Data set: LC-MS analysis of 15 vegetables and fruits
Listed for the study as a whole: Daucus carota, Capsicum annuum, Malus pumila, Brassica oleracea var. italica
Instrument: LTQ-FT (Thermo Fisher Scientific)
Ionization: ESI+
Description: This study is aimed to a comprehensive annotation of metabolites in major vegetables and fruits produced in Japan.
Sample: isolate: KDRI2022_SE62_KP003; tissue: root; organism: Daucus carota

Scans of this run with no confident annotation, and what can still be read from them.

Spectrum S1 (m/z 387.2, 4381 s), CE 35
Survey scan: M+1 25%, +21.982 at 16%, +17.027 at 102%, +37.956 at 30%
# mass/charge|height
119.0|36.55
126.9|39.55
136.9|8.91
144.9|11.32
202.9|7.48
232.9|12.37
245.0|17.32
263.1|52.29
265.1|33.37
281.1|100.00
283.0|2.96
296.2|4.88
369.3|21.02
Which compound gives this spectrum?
Ion formula probably C22H27O6+. The call may need more than this one scan.

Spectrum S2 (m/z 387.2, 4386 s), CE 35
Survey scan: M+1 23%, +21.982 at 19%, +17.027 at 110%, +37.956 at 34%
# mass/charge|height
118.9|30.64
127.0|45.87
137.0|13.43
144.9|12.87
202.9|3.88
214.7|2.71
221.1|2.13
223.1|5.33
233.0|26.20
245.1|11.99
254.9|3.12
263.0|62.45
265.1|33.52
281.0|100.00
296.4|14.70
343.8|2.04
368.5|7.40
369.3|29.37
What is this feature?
Ion formula probably C22H27O6+. The call may need more than this one scan.

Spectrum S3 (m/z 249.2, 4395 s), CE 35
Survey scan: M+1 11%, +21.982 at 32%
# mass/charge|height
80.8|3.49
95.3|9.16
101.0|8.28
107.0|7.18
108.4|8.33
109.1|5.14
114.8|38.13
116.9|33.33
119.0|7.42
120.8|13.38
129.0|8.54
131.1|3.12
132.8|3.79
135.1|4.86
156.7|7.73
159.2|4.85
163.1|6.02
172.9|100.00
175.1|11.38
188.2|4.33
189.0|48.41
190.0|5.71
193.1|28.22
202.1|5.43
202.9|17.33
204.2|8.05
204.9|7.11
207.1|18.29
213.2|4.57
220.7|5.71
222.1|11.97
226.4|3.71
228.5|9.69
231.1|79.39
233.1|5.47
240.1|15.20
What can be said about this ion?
Ion formula probably C13H29O4+. The call may need more than this one scan.

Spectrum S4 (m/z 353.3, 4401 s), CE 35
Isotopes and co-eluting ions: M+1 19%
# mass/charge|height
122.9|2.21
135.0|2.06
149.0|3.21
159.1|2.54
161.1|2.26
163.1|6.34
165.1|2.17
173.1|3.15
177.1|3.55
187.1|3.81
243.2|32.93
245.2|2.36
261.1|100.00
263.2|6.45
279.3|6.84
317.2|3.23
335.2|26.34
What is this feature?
Ion formula probably C21H37O4+. The call may need more than this one scan.

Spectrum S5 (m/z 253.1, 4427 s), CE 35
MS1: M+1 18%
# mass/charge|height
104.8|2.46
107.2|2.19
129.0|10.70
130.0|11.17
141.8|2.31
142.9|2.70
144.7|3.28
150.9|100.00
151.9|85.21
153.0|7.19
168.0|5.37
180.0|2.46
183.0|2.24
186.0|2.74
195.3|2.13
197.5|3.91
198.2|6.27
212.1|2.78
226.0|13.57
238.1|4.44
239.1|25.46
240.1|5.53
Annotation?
Ion formula probably C16H13O3+. The call may need more than this one scan.

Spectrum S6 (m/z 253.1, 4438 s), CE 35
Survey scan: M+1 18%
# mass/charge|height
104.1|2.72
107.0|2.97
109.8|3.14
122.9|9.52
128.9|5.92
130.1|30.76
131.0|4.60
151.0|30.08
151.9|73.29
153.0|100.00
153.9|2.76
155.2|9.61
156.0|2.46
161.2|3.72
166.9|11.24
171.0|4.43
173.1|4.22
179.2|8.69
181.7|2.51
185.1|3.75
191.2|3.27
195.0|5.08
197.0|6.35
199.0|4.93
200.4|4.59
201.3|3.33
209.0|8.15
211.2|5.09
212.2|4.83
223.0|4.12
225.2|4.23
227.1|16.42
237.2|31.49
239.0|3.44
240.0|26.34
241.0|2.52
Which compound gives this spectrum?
Ion formula probably C16H13O3+. The call may need more than this one scan.

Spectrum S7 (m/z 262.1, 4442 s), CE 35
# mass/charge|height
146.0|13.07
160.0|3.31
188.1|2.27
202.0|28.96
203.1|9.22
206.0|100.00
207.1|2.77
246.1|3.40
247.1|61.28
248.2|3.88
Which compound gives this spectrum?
Ion formula probably C15H20NO3+. The call may need more than this one scan.

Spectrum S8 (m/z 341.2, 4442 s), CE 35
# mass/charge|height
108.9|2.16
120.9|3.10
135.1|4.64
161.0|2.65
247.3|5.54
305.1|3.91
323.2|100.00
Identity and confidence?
Ion formula probably C23H33O2+. The call may need more than this one scan.

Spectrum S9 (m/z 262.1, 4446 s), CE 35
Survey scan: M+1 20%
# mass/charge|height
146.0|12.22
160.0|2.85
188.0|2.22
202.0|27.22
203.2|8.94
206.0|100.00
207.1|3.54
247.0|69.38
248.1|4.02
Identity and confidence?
Ion formula probably C15H20NO3+. The call may need more than this one scan.

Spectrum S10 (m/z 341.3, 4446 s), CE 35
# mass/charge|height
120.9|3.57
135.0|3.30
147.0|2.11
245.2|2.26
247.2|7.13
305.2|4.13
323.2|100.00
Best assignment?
Ion formula probably C23H33O2+. The call may need more than this one scan.

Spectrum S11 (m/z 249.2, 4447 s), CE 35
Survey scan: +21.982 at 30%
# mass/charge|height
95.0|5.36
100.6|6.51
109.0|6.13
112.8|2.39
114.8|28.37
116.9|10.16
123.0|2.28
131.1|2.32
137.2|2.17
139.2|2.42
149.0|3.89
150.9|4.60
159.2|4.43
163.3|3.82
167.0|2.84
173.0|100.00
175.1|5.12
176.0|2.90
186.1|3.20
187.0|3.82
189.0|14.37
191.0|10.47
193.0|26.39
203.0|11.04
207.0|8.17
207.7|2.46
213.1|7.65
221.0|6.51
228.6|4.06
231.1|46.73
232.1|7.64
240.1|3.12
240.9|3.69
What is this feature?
Ion formula probably C13H29O4+. The call may need more than this one scan.

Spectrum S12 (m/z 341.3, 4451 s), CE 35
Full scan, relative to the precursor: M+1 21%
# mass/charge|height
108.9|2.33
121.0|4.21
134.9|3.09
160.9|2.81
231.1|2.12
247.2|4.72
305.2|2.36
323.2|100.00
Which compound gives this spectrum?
Ion formula probably C23H33O2+. The call may need more than this one scan.

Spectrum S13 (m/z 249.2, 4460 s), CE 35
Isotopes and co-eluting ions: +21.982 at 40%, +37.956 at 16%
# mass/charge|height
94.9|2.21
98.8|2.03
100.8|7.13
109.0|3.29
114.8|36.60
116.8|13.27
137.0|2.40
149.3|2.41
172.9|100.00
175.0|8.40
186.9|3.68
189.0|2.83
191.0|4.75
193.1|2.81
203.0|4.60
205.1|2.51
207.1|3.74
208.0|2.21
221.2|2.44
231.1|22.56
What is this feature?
Ion formula probably C13H29O4+. The call may need more than this one scan.

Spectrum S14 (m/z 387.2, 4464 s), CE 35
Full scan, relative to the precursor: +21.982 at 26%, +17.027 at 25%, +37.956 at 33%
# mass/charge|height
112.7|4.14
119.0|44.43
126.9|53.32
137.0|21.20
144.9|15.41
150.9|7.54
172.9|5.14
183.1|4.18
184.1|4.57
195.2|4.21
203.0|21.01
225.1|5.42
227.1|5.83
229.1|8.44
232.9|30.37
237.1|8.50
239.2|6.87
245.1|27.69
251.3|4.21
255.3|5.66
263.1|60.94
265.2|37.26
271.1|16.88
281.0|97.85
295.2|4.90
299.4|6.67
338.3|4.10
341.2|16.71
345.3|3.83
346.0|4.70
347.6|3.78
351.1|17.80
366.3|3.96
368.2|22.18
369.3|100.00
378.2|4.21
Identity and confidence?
Ion formula probably C22H27O6+. The call may need more than this one scan.

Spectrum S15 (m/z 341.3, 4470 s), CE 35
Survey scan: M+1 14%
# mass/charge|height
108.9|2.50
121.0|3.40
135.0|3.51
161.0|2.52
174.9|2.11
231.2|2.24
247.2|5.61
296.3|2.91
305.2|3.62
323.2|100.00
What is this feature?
Ion formula probably C23H33O2+. The call may need more than this one scan.

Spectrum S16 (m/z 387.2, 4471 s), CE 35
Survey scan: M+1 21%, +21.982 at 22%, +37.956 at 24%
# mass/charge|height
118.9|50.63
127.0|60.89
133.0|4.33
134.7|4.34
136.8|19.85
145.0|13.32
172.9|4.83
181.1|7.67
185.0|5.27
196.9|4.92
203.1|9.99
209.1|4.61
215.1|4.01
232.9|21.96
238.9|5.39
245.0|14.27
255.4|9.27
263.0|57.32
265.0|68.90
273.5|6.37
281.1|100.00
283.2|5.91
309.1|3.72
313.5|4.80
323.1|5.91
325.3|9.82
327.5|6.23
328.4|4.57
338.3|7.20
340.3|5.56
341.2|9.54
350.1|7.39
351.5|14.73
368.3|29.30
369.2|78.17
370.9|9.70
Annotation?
Ion formula probably C22H27O6+. The call may need more than this one scan.
